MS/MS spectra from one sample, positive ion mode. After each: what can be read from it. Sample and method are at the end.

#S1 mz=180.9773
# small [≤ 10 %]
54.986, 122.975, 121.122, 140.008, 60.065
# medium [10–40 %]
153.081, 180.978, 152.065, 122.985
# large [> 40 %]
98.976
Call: Reads as inorganic or metal-containing ion. It comes off at 11.5 min.

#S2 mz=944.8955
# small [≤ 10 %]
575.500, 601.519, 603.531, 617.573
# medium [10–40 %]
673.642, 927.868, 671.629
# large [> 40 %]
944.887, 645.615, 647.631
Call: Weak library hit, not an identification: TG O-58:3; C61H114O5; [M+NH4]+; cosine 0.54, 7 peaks. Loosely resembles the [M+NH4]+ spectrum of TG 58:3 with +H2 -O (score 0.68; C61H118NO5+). It comes off at 11.6 min.

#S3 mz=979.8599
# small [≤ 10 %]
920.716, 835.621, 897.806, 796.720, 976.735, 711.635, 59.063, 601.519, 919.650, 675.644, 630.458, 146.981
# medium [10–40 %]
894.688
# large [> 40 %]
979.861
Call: Composition C62H116NaO6+; not identified further. This ion alone may not settle the call. It comes off at 11.6 min.

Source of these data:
Source: Mus musculus
Method: QTOF positive mode
Genotype: wild type
Treatment: control diet
Time: 36 weeks of age
Material: sciatic nerve
Strain: BKS (C57BLKS/J)
Project: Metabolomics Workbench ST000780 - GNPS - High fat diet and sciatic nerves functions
